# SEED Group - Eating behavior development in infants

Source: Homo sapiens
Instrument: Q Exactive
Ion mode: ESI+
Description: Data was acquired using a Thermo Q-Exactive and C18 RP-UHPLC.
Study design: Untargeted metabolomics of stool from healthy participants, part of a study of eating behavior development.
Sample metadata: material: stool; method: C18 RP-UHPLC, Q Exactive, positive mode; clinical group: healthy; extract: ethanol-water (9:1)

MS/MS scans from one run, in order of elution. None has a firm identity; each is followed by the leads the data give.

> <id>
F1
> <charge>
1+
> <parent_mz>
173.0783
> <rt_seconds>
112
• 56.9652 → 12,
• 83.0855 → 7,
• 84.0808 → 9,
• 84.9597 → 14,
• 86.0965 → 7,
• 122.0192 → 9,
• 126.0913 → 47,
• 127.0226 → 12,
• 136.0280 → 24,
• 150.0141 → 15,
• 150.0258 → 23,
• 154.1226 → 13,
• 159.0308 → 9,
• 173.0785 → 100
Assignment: No confident formula. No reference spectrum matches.

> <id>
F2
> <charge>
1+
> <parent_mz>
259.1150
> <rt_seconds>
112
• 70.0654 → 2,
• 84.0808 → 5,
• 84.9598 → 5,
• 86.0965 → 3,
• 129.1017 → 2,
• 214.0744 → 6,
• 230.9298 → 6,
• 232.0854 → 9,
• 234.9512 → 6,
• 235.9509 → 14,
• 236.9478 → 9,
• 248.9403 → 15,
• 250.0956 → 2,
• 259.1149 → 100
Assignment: By mass alone: 86.0965 C5H12N+, 84.0808 C5H10N+, 70.0654 C4H8N+. Often a marker: 86.0965 (leucine or isoleucine immonium), 84.0808 (lysine or pipecolate immonium), 70.0654 (proline immonium); isomers are possible. No confident formula. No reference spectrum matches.

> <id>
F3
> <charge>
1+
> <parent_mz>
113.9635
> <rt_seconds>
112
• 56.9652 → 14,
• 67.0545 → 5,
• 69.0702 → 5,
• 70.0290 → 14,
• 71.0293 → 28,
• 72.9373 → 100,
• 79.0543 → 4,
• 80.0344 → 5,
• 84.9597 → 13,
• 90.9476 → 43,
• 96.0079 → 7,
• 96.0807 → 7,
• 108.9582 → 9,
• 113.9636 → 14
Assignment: Likely iron adduct ion: FeC2H4NO+.

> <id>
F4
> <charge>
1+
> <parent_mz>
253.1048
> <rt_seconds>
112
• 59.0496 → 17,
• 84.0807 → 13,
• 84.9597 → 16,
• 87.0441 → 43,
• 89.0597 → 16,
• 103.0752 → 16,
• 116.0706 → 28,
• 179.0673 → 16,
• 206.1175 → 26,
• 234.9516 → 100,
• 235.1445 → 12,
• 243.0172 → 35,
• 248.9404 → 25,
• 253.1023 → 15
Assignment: By mass alone: 116.0706 C5H10NO2+, 89.0597 C4H9O2+, 87.0441 C4H7O2+, 84.0807 C5H10N+, 59.0496 C3H7O+. Often a marker: 89.0597 (polyethylene glycol unit); isomers are possible. No confident formula. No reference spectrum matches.

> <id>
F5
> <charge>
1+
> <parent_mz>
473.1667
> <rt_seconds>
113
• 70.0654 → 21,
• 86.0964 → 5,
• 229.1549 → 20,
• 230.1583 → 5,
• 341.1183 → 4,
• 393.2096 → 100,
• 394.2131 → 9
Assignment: Precursor loses SO3 to 393.2096. By mass alone: 86.0964 C5H12N+, 70.0654 C4H8N+. Often a marker: 70.0654 (proline immonium); isomers are possible. Ranked ion formulas (unconfirmed): C23H29N4O3S2+ 0.12. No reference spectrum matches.

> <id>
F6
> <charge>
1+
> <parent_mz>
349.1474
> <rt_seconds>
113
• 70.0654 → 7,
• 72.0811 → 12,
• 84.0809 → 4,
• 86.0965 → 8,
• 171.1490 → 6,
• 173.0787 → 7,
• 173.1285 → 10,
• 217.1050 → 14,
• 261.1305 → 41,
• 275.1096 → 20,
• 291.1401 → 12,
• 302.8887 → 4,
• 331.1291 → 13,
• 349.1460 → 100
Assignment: Precursor loses C5H8O4 to 217.1050. By mass alone: 173.1285 C8H17N2O2+, 86.0965 C5H12N+, 84.0809 C5H10N+, 72.0811 C4H10N+, 70.0654 C4H8N+. Often a marker: 86.0965 (leucine or isoleucine immonium), 70.0654 (proline immonium); isomers are possible. No confident formula. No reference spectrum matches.

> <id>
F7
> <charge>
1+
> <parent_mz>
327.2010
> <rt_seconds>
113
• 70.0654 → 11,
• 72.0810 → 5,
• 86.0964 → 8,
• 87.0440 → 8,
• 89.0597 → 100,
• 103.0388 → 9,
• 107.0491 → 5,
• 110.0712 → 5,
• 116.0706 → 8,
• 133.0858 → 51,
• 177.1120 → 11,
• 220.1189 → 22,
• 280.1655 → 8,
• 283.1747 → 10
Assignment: By mass alone: 116.0706 C5H10NO2+, 110.0712 C5H8N3+, 107.0491 C7H7O+, 103.0388 C4H7O3+, 89.0597 C4H9O2+, 87.0440 C4H7O2+, 86.0964 C5H12N+, 70.0654 C4H8N+. Often a marker: 89.0597 (polyethylene glycol unit); isomers are possible. No confident formula. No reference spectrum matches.

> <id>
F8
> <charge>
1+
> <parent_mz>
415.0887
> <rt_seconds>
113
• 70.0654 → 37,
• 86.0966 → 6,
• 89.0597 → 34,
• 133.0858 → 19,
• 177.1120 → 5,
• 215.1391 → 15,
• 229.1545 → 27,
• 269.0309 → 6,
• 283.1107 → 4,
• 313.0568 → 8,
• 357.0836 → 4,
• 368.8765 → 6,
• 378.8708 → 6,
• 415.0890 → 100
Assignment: Precursor loses C6H10O4 to 269.0309. By mass alone: 89.0597 C4H9O2+, 86.0966 C5H12N+, 70.0654 C4H8N+. Often a marker: 89.0597 (polyethylene glycol unit), 86.0966 (leucine or isoleucine immonium), 70.0654 (proline immonium); isomers are possible. Ranked ion formulas (unconfirmed): C14H21N2NaO9P+ 0.15. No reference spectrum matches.

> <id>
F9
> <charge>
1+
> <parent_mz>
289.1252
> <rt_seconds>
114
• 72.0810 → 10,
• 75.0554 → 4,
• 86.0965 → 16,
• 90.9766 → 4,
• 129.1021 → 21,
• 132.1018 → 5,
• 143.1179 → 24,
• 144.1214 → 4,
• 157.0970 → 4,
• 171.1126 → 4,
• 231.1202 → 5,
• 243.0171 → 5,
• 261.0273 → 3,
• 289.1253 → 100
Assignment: By mass alone: 157.0970 C7H13N2O2+, 143.1179 C7H15N2O+, 132.1018 C6H14NO2+, 129.1021 C6H13N2O+, 86.0965 C5H12N+, 75.0554 C2H7N2O+, 72.0810 C4H10N+. Often a marker: 86.0965 (leucine or isoleucine immonium); isomers are possible. No confident formula. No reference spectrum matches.

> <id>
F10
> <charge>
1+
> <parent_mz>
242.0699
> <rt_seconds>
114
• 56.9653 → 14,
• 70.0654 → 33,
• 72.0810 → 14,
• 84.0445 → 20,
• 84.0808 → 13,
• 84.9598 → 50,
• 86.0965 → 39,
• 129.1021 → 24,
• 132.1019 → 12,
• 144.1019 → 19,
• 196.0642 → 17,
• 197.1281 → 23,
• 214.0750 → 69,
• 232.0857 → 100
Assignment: Precursor loses CO to 214.0750, CH2O2 to 196.0642. By mass alone: 144.1019 C7H14NO2+, 132.1019 C6H14NO2+, 86.0965 C5H12N+, 84.0808 C5H10N+, 84.0445 C4H6NO+, 72.0810 C4H10N+, 70.0654 C4H8N+. Often a marker: 86.0965 (leucine or isoleucine immonium), 84.0445 (glutamate or glutamine fragment), 70.0654 (proline immonium); isomers are possible. No confident formula. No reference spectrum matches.

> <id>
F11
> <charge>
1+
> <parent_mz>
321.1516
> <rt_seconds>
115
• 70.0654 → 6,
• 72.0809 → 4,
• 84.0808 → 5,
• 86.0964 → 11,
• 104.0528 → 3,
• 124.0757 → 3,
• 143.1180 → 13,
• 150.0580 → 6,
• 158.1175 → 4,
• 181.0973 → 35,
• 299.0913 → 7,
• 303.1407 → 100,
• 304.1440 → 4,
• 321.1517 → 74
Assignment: Precursor loses H2O to 303.1407. Ranked ion formulas (unconfirmed): C10H21N6O6+ 0.72. The first would be C10H20N6O6 as [M+H]+. Under C10H21N6O6+: peaks explained: 303.1407 C10H19N6O5+, 143.1180 C7H15N2O+, 86.0964 C5H12N+, 84.0808 C5H10N+, 72.0809 C4H10N+, 70.0654 C4H8N+. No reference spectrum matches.

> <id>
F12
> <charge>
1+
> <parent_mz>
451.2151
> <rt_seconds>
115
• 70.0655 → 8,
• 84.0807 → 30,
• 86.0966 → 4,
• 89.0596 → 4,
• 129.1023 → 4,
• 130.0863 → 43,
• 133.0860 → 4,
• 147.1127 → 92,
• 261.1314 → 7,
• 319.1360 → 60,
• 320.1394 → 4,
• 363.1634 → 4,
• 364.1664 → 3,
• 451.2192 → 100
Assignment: By mass alone: 147.1127 C6H15N2O2+, 130.0863 C6H12NO2+, 84.0807 C5H10N+, 70.0655 C4H8N+. Often a marker: 84.0807 (lysine or pipecolate immonium); isomers are possible. Ranked ion formulas (unconfirmed): C25H31N4O2S+ 0.29. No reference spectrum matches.

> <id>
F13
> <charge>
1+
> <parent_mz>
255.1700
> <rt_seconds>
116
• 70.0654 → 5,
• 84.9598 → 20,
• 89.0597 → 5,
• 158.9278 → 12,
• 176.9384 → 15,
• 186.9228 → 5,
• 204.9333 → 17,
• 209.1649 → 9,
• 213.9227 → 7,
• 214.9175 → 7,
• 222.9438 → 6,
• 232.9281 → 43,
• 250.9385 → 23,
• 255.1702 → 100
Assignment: Best ion formula, uncertain: C13H23N2O3+. A better scan would help confirm this. Much of the strong signal is not assigned to this ion.

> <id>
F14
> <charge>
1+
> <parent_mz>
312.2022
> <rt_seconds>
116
• 57.0703 → 38 C4H9+,
• 69.0702 → 43 C5H9+,
• 70.0655 → 61,
• 84.0810 → 60,
• 86.0964 → 38,
• 87.0442 → 61 C4H7O2+,
• 89.0597 → 85 C4H9O2+,
• 101.0599 → 48 C5H9O2+,
• 117.0545 → 100 C5H9O3+,
• 133.0861 → 43,
• 169.1341 → 40,
• 209.1022 → 57 C8H17O6+,
• 267.1436 → 50 C11H23O7+ (C2H7N lost),
• 288.9270 → 82
Assignment: Best ion formula, uncertain: C13H30NO7+. A better scan would help confirm this.

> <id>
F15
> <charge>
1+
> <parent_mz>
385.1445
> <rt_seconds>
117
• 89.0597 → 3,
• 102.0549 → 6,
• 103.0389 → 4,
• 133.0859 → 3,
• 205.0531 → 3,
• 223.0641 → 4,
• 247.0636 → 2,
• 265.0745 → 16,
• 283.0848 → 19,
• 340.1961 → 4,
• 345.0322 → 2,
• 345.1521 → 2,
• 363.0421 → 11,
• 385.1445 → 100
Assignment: By mass alone: 103.0389 C4H7O3+, 102.0549 C4H8NO2+, 89.0597 C4H9O2+. Often a marker: 89.0597 (polyethylene glycol unit); isomers are possible. No confident formula. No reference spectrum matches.
